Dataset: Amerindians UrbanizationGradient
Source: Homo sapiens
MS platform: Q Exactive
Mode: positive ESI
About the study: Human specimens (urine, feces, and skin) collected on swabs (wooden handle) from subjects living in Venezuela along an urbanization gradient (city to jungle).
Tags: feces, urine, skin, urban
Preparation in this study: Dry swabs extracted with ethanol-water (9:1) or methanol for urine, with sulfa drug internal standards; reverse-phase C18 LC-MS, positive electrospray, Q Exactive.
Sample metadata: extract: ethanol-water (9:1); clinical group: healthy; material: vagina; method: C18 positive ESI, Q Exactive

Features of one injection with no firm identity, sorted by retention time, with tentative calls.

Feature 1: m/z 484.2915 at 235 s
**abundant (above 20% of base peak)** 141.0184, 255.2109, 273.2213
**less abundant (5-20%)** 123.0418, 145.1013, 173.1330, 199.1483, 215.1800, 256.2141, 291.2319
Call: Likely Androsterone glucuronide, CC12CCC3C(CCC4CC(OC5OC(C(=O)O)C(O)C(O)C5O)CCC43C)C1CCC2=O or a close isomer (C25H38O8, [M+NH4]+). Class: Steroids and steroid derivatives.
Ranked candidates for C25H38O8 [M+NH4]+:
75% Androsterone glucuronide, CC12CCC3C(CCC4CC(OC5OC(C(=O)O)C(O)C(O)C5O)CCC43C)C1CCC2=O
5% 5alpha-dihydrotestosterone 17-O-(beta-glucuronate), CC12CCC(=O)CC1CCC1C2CCC2(C)C(OC3OC(C(=O)O)C(O)C(O)C3O)CCC12
20% none of these
Assigned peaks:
141.0184 C6H5O4+
145.1013 C11H13+
173.1330 C13H17+
199.1483 C15H19+
215.1800 C16H23+
255.2109 C19H27+
273.2213 C19H29O+
291.2319 C19H31O2+ (C6H11NO6 lost)

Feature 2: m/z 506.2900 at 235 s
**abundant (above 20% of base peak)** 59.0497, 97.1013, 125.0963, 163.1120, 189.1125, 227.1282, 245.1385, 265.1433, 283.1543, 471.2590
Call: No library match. No formula scored well. Fragments with one fitting formula: 97.1013 C7H13+, 59.0497 C3H7O+.

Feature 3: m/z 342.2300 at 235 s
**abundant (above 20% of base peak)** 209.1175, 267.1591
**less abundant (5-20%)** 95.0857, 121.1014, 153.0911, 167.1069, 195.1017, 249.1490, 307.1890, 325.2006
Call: Likely formula C18H28O5 ([M+NH4]+, ion C18H32NO5+).
Assigned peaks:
95.0857 C7H11+
153.0911 C9H13O2+ (C9H19NO3 lost)
167.1069 C10H15O2+ (C8H17NO3 lost)
195.1017 C11H15O3+ (C7H17NO2 lost)
209.1175 C12H17O3+ (C6H15NO2 lost)
249.1490 C15H21O3+ (C3H11NO2 lost)
267.1591 C15H23O4+ (C3H9NO lost)
307.1890 C18H27O4+ (H2O + NH3 lost)
325.2006 C18H29O5+ (NH3 lost)

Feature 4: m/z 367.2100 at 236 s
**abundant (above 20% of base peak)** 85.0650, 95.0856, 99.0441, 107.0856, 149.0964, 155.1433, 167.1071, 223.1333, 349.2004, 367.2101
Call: Tentative composition C20H31O6+. A better scan would help confirm this.
Assigned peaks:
85.0650 C5H9O+
95.0856 C7H11+
99.0441 C5H7O2+
107.0856 C8H11+
149.0964 C10H13O+
155.1433 C10H19O+
167.1071 C10H15O2+
223.1333 C13H19O3+ (C7H12O3 lost)
349.2004 C20H29O5+ (H2O lost)
367.2101 C20H31O6+ (precursor)

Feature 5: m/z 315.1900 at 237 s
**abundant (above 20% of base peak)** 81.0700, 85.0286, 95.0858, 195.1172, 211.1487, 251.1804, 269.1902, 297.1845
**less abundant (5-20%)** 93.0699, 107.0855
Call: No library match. No formula scored well. Fragments with one fitting formula: 107.0855 C8H11+, 95.0858 C7H11+, 93.0699 C7H9+, 85.0286 C4H5O2+, 81.0700 C6H9+.

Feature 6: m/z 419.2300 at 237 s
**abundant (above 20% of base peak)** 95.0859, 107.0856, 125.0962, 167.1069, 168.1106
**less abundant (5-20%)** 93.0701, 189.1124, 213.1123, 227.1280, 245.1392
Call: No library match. No formula scored well. Fragments with one fitting formula: 107.0856 C8H11+, 95.0859 C7H11+, 93.0701 C7H9+.

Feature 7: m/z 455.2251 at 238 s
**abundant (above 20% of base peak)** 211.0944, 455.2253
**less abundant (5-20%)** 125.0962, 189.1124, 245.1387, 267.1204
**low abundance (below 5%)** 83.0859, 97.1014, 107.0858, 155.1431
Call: Tentative composition C21H36NaO9+.
Assigned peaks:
83.0859 C6H11+
97.1014 C7H13+
107.0858 C8H11+
125.0962 C8H13O+
155.1431 C10H19O+
189.1124 C9H17O4+
211.0944 C9H16NaO4+
245.1387 C12H21O5+
267.1204 C12H20NaO5+ (C9H16O4 lost)
455.2253 C21H36NaO9+ (precursor)

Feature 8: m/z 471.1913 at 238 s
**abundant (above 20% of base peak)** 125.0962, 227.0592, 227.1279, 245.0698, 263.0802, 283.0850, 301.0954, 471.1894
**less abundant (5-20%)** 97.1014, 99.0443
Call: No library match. Tentative formulas, best first: C28H27N2O5+ (93% of fragment height). Fragments with one fitting formula: 99.0443 C5H7O2+, 97.1014 C7H13+.
